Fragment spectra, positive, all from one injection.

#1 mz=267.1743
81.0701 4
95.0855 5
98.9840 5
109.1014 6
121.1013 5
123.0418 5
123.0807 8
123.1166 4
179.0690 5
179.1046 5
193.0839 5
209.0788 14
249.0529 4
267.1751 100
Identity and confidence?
Best ion formula, uncertain: C19H23O+. The call may need more than this one scan. Estimated probability 0.57. It comes off at 10.5 min.
Peak formulas, by exact mass: m/z 81.0701 C6H9+ (C13H14O lost); m/z 95.0855 C7H11+ (C12H12O lost); m/z 109.1014 C8H13+ (C11H10O lost); m/z 121.1013 C9H13+ (C10H10O lost); m/z 123.1166 C9H15+ (C10H8O lost); m/z 267.1751 C19H23O+ precursor

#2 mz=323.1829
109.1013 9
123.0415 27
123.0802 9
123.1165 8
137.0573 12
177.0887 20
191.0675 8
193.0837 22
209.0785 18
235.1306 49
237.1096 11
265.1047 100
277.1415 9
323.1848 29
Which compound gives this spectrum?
Best ion formula, uncertain: C16H28NaO5+. Estimated probability 0.58. It comes off at 10.5 min.
Peak formulas, by exact mass: m/z 109.1013 C8H13+; m/z 123.0415 C5H8NaO2+; m/z 123.1165 C9H15+; m/z 137.0573 C6H10NaO2+ (C10H18O3 lost); m/z 177.0887 C9H14NaO2+ (C7H14O3 lost); m/z 191.0675 C9H12NaO3+ (C7H16O2 lost); m/z 193.0837 C9H14NaO3+ (C7H14O2 lost); m/z 209.0785 C9H14NaO4+ (C7H14O lost); m/z 235.1306 C12H20NaO3+ (C4H8O2 lost); m/z 237.1096 C11H18NaO4+ (C5H10O lost); m/z 265.1047 C12H18NaO5+ (C4H10 lost); m/z 277.1415 C14H22NaO4+ (C2H6O lost); m/z 323.1848 C16H28NaO5+ precursor

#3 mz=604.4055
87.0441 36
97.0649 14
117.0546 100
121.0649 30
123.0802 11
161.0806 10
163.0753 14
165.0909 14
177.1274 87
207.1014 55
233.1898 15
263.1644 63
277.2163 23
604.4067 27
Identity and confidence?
Ion C31H58NO10+, likely [M+NH4]+ of C31H54O10; structure open. A better scan would help confirm this. Estimated probability 0.91. It comes off at 10.7 min.
Peak formulas, by exact mass: m/z 87.0441 C4H7O2+; m/z 97.0649 C6H9O+; m/z 117.0546 C5H9O3+; m/z 121.0649 C8H9O+; m/z 161.0806 C7H13O4+; m/z 163.0753 C10H11O2+; m/z 165.0909 C10H13O2+; m/z 177.1274 C12H17O+; m/z 207.1014 C12H15O3+; m/z 233.1898 C16H25O+; m/z 263.1644 C16H23O3+; m/z 277.2163 C18H29O2+; m/z 604.4067 C31H58NO10+ precursor
Candidates for C31H54O10 [M+NH4]+, with the chance of each: COC(=O)COCCOCCOCCOCCOCCOCCOCCOc1ccc(C(C)(C)CC(C)(C)C)cc1 (in silico): 15%; CCCCCCCCc1ccc(OCCOCCOCCOCCOCCOCCOCCOCC(=O)OC)cc1: 9%; none of these: 76%

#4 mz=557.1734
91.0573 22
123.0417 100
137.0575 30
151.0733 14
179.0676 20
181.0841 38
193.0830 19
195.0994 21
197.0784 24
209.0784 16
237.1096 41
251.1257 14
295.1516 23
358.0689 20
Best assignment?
Unknown. It comes off at 11.2 min.

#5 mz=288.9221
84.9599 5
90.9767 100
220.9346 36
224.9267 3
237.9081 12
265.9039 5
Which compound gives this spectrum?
Likely inorganic or metal-containing ion. Estimated probability 0.80. It comes off at 13.3 min.

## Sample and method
Source given for the study: environmental samples
Instrument: Q Exactive
Extract: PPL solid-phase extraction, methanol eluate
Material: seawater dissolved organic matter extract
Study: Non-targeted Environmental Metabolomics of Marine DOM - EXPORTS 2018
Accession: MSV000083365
